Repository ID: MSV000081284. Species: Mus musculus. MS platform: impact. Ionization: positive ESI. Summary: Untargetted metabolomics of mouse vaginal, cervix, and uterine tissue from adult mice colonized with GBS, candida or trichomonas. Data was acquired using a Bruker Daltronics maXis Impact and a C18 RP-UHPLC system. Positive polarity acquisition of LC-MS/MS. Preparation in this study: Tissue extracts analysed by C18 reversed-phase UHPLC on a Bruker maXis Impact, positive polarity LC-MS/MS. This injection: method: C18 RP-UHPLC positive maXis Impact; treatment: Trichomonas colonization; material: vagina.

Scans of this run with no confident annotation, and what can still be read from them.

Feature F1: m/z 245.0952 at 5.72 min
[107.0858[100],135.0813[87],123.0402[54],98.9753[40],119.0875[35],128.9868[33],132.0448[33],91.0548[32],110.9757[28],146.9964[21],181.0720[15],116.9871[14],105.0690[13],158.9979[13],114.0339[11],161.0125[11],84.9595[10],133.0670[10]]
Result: By mass alone: 107.0858 C8H11+, 91.0548 C7H7+. No formula scored well. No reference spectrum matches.

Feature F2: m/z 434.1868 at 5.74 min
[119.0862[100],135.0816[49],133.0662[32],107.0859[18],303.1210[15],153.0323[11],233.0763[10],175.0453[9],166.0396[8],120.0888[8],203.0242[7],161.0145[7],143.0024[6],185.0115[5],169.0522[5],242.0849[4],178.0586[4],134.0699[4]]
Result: By mass alone: 119.0862 C9H11+, 107.0859 C8H11+. No formula scored well. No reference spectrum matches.

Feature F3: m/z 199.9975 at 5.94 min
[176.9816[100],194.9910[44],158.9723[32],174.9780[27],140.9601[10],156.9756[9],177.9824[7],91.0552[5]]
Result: Reads as inorganic or metal-containing ion. (p = 0.80)

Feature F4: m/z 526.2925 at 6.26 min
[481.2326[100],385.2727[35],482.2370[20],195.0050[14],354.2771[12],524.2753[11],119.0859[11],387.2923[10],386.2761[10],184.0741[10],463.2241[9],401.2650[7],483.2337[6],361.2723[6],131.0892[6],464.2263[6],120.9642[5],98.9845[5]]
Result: Ion formula C27H45NO7P+; adduct and structure open. This scan alone may not settle the call.

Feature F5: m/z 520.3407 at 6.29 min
[184.0746[100] C5H15NO4P+,104.1077[25] C5H14NO+,520.3419[18] C26H51NO7P+ precursor,146.9832[14],313.2770[12] C19H37O3+,459.2490[8],337.2750[6] C21H37O3+,125.0000[5] C2H6O4P+,518.3168[5],481.2312[5],185.0764[4],502.3275[3]]
Result: A weak lead: LPC 18:2, C26H50NO7P, [M+H]+. (p = 0.54)

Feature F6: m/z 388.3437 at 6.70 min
[283.2641[100] C18H35O2+,132.1026[96] C6H14NO2+,388.3429[20] C22H46NO4+ precursor,284.2689[16],114.0922[10] C6H12NO+,150.1141[10] C6H16NO3+,133.1046[9],88.0763[9] C4H10NO+,285.2705[3]]
Result: [M+H]+ of C22H45NO4; probably 2-[bis(2-hydroxyethyl)amino]ethyl hexadecanoate, CCCCCCCCCCCCCCCC(=O)OCCN(CCO)CCO or a near isomer. Likely class: Fatty Acyls. (p = 0.71).
Structure candidates for C22H45NO4 [M+H]+, most likely first: 2-[bis(2-hydroxyethyl)amino]ethyl hexadecanoate, CCCCCCCCCCCCCCCC(=O)OCCN(CCO)CCO, p=71%; not listed, p=29%

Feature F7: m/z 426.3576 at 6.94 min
[426.3591[100] C25H48NO4+ precursor,85.0290[96] C4H5O2+,309.2804[71] C20H37O2+,310.2794[12],144.1047[10],367.2849[8] C22H39O4+ (loss of C3H9N),283.2673[7],184.0747[6],247.2440[5] C18H31+,86.0318[4],167.1409[4],109.1038[4],97.1029[3],283.1957[3],375.2398[3],149.1335[3],83.0794[3]]
Result: Probably CAR 18:1, C25H48NO4, as [M]+. (p = 0.74)

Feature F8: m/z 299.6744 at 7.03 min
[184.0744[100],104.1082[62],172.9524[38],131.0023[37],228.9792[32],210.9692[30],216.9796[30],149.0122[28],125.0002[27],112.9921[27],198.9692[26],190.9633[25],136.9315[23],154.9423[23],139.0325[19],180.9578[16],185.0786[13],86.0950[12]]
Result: No formula scored well. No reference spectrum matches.

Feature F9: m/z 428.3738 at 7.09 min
[309.2794[100] C20H37O2+,310.2831[21],428.3713[12] C25H50NO4+ precursor,85.0295[11] C4H5O2+,426.3582[5],303.1826[5],135.1182[4] C10H15+,172.9518[3]]
Result: Tentatively CCCCCCCCC=CCCCCCCCC(=O)OCC[N+](C)(CCO)CCO or a related isomer (C25H50NO4, [M]+). (p = 0.57).
Structure candidates for C25H50NO4 [M]+, most likely first: CCCCCCCCC=CCCCCCCCC(=O)OCC[N+](C)(CCO)CCO, p=57%; not listed, p=43%

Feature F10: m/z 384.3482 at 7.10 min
[283.2646[100] C18H35O2+,284.2678[18],384.3496[11] C23H46NO3+ precursor]
Result: Tentative composition C23H46NO3+. (p = 0.85)

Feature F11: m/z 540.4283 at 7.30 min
[340.3222[100] C21H42NO2+,540.4277[29] C31H58NO6+ precursor,341.3270[27],283.2637[23] C18H35O2+,123.1170[19] C9H15+,102.0922[14] C5H12NO+,184.0745[6],300.2869[6],284.2723[6],124.1222[4],366.3360[4]]
Result: Ion C31H58NO6+, likely [M+H]+ of C31H57NO6; structure open. Likely class: Fatty Acyls. (p = 0.81).
Structure candidates for C31H57NO6 [M+H]+, most likely first: CCCCCCCCCCCCCCCC(=O)OCCN1C(C)(C)CC(OC(=O)CCC(=O)O)CC1(C)C (in silico), p=23%; not listed, p=77%

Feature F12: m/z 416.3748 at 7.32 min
[311.2957[100] C20H39O2+,132.1027[90] C6H14NO2+,416.3745[28] C24H50NO4+ precursor,312.2979[20],283.2637[15] C18H35O2+,150.1133[8] C6H16NO3+,114.0918[7] C6H12NO+,133.1060[7],88.0769[4] C4H10NO+,284.2668[3]]
Result: Tentatively CCCCCCCCCCCCCCCCCC(=O)OCCN(CCO)CCO or a related isomer (C24H49NO4, [M+H]+). Likely class: Fatty Acyls. (p = 0.63).
Structure candidates for C24H49NO4 [M+H]+, most likely first: CCCCCCCCCCCCCCCCCC(=O)OCCN(CCO)CCO, p=63%; not listed, p=37%

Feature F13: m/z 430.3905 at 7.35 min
[311.2960[100] C20H39O2+,312.2993[22],430.3905[13] C25H52NO4+ precursor]
Result: Tentatively bis(2-hydroxyethyl)-methyl-(2-octadecanoyloxyethyl)azanium, CCCCCCCCCCCCCCCCCC(=O)OCC[N+](C)(CCO)CCO or a related isomer (C25H52NO4, [M]+). (p = 0.62).
Structure candidates, most likely first: bis(2-hydroxyethyl)-methyl-(2-octadecanoyloxyethyl)azanium, CCCCCCCCCCCCCCCCCC(=O)OCC[N+](C)(CCO)CCO as [M]+, p=62%; 2-(2-prop-2-enoxyethoxy)ethyl octadecanoate, C=CCOCCOCCOC(=O)CCCCCCCCCCCCCCCCC as [M+NH4]+, p=4%; 2-[2-[2-(methylamino)ethoxy]ethoxy]ethyl octadecanoate, CCCCCCCCCCCCCCCCCC(=O)OCCOCCOCCNC as [M+H]+, p=3%; not listed, p=31%

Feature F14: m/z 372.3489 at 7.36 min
[311.2962[100] C20H39O2+ (loss of C2H7NO),88.0761[51] C4H10NO+,106.0867[26] C4H12NO2+,312.2982[15],372.3481[13] C22H46NO3+ precursor,119.0862[6] C9H11+,143.0848[4],159.1174[4],313.3027[3]]
Result: Tentatively N,N-bis(2-hydroxyethyl)octadecanamide, CCCCCCCCCCCCCCCCCC(=O)N(CCO)CCO or a related isomer (C22H45NO3, [M+H]+). Likely class: Fatty Acyls. (p = 0.51).
Structure candidates for C22H45NO3 [M+H]+, most likely first: N,N-bis(2-hydroxyethyl)octadecanamide, CCCCCCCCCCCCCCCCCC(=O)N(CCO)CCO, p=35%; 2-(2-hydroxyethylamino)ethyl octadecanoate, CCCCCCCCCCCCCCCCCC(=O)OCCNCCO, p=4%; not listed, p=61%

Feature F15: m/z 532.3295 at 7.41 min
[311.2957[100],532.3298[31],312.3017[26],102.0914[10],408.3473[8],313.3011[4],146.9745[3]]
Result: Formula candidates: C27H50NO7S+ (96% of fragment height). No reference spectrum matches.

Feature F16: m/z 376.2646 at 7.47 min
[145.1023[100] C11H13+,119.0873[55] C9H11+,159.1176[52] C12H15+,86.0604[23] C4H8NO+,117.0701[13] C9H9+,376.2665[13] C26H34NO+ precursor,131.0855[11] C10H11+,146.1053[10],160.1217[7],185.1336[6] C14H17+,157.1030[5] C12H13+,120.0872[5],115.0534[4],133.1044[4],171.1183[3],119.0610[3]]
Result: Tentative composition C26H34NO+. (p = 0.58)

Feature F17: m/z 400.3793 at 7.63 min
[311.2954[100] C20H39O2+ (loss of C4H11NO),312.2993[20],400.3783[10] C24H50NO3+ precursor,398.2495[6],313.3017[4]]
Result: Tentative composition C24H50NO3+. (p = 0.86).
Structure candidates for C24H50NO3 [M]+, most likely first: 2-hydroxyethyl-dimethyl-(2-octadecanoyloxyethyl)azanium, CCCCCCCCCCCCCCCCCC(=O)OCC[N+](C)(C)CCO, p=45%; not listed, p=55%

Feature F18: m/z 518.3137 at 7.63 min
[438.3568[100] C24H49NNaO4+ (loss of SO3),439.3576[26],132.1033[20] C6H14NO2+,311.2975[12] C20H39O2+,440.3625[5],398.3627[5],312.2996[4]]
Result: Ion C24H49NNaO7S+, likely [M+Na]+ of C24H49NO7S; structure open. (p = 0.89).
Structure candidates for C24H49NO7S [M+Na]+, most likely first: CCCCCCCCCCCCCCCCCC(=O)OCCN(CCO)CCOS(=O)(=O)O (in silico), p=21%; not listed, p=79%

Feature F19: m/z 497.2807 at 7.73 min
[497.2807[100] C28H43NaO4P+ precursor,441.2158[20] C24H35NaO4P+ (loss of C4H8),442.2199[6],230.0708[2],184.0748[2]]
Result: Ion C28H43NaO4P+, likely [M+Na]+ of C28H43O4P; structure open. Likely class: Organic phosphoric acids and derivatives. Another ion of the same compound would help confirm this. (p = 0.84)

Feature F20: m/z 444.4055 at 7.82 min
[311.2958[100] C20H39O2+,312.2982[21],325.3115[18] C21H41O2+,444.4037[17] C26H54NO4+ precursor,313.3022[4],326.3155[3]]
Result: Tentative composition C26H54NO4+. (p = 0.68).
Structure candidates for C26H54NO4 [M]+, most likely first: CCCCCCCCCCCCCCCCCC(=O)OCC[N+](C)(C)CCOCCO (in silico), p=11%; not listed, p=89%

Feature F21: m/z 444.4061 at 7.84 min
[311.2959[100] C20H39O2+,312.2990[21],444.4055[15] C26H54NO4+ precursor,325.3107[7] C21H41O2+]
Result: Tentative composition C26H54NO4+. (p = 0.68).
Structure candidates for C26H54NO4 [M]+, most likely first: CCCCCCCCCCCCCCCCCC(=O)OCC[N+](C)(C)CCOCCO (in silico), p=11%; not listed, p=89%

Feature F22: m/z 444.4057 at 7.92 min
[311.2957[100] C20H39O2+,312.2997[23],444.4062[10] C26H54NO4+ precursor]
Result: Tentative composition C26H54NO4+. (p = 0.68).
Structure candidates for C26H54NO4 [M]+, most likely first: CCCCCCCCCCCCCCCCCC(=O)OCC[N+](C)(C)CCOCCO (in silico), p=11%; not listed, p=89%

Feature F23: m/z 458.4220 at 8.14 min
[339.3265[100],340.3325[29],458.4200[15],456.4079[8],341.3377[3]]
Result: Formula candidates: C27H56NO4+ (59% of fragment height). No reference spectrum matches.

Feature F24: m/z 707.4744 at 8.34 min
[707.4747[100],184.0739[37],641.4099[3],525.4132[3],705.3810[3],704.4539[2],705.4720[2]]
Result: Formula candidates: C40H67O10+ (78% of fragment height). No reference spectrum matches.

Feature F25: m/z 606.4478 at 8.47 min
[184.0740[100] C5H15NO4P+,606.4473[39] C32H65NO7P+ precursor,104.1059[17],339.2223[9],588.4397[7] C32H63NO6P+ (loss of H2O),423.3847[7] C27H51O3+,185.0753[5],86.0967[5] C5H12N+,603.4237[4],258.1140[4],424.3905[4],604.4362[4],544.3464[4],124.9982[4]]
Result: A weak lead: LPC 24:1, C32H64NO7P, [M+H]+. (p = 0.58)
